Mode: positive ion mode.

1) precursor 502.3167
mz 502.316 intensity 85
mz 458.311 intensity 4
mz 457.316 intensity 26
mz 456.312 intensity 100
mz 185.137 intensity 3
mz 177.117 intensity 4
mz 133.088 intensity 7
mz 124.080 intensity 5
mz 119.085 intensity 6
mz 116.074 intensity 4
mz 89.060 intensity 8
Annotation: Likely formula C29H43NO6 ([M+H]+, ion C29H44NO6+). Elutes at 2.9 min.
Peaks: 119.085 = C9H11+; 456.312 = C28H42NO4+ loss of CH2O2; 502.316 = C29H44NO6+ (precursor)

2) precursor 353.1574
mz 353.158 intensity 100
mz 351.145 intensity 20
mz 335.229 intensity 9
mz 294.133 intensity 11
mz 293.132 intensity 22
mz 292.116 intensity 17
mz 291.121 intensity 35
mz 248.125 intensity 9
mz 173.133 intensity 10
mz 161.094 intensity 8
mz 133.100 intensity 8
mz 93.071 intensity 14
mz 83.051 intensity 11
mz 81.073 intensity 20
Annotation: Best ion formula, uncertain: C16H26NaO7+. Elutes at 3.0 min.

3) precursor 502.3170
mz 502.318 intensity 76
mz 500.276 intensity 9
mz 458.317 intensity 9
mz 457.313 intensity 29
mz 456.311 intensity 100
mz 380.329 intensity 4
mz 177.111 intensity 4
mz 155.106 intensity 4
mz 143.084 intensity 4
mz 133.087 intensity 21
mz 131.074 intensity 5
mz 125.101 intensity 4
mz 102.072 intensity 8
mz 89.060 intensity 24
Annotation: Likely formula C29H43NO6 ([M+H]+, ion C29H44NO6+). Elutes at 3.0 min.
Peaks: 155.106 = C9H15O2+; 456.311 = C28H42NO4+ loss of CH2O2; 502.318 = C29H44NO6+ (precursor)

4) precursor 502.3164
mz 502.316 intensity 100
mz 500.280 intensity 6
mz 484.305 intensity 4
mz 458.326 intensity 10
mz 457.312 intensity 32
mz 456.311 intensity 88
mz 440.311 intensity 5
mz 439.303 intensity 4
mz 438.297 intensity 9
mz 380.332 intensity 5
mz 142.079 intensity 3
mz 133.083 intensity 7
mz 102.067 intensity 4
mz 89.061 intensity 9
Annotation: Best ion formula, uncertain: C29H44NO6+. This scan alone may not settle the call. Elutes at 3.0 min.
Peaks: 380.332 = C27H42N+; 456.311 = C28H42NO4+ loss of CH2O2; 458.326 = C28H44NO4+ loss of CO2; 484.305 = C29H42NO5+ loss of H2O; 502.316 = C29H44NO6+ (precursor)

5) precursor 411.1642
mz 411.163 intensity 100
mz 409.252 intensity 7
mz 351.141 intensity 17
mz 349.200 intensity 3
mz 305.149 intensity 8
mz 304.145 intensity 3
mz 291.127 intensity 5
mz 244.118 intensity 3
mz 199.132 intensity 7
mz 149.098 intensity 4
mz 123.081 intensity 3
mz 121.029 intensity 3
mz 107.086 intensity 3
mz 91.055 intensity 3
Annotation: Fragments with one fitting formula: 123.081 C8H11O+, 107.086 C8H11+, 91.055 C7H7+. Possible markers: 91.055 (benzyl or tropylium). No formula scored well. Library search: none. Elutes at 3.0 min.

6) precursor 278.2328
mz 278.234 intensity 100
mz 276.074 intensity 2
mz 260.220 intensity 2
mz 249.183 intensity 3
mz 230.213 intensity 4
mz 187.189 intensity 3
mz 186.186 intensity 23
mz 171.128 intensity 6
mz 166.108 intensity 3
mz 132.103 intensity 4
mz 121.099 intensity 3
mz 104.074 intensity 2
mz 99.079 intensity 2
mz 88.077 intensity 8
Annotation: Best ion formula, uncertain: C14H32NO4+. Elutes at 2.9 min.
Peaks: 88.077 = C4H10NO+; 132.103 = C6H14NO2+; 166.108 = C6H16NO4+; 186.186 = C11H24NO+ loss of C3H8O3; 278.234 = C14H32NO4+ (precursor)

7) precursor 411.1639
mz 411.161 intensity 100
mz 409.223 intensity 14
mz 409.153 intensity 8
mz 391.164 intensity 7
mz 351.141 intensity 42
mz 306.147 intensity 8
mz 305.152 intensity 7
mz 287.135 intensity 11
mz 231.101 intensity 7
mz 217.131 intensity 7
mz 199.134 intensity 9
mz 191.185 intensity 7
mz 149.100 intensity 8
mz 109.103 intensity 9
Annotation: Precursor loses C6H12O6 to 231.101. No formula scored well. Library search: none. Elutes at 3.0 min.

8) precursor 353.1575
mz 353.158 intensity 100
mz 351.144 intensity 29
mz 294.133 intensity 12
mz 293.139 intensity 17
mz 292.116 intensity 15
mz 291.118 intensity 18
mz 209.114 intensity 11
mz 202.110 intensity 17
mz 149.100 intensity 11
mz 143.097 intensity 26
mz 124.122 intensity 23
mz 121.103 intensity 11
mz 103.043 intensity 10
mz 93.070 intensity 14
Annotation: Best ion formula, uncertain: C16H26NaO7+. This scan alone may not settle the call. Elutes at 3.0 min.

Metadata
Organism or sample type: Homo sapiens
MS platform: maXis
Study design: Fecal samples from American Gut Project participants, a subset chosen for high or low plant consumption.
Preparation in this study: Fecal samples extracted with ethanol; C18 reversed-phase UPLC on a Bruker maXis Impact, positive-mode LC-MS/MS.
Sample: extract: ethanol; method: C18 RP-UPLC, Bruker maXis Impact, positive mode; material: feces
Dataset: AGP high/low plant consumption subset
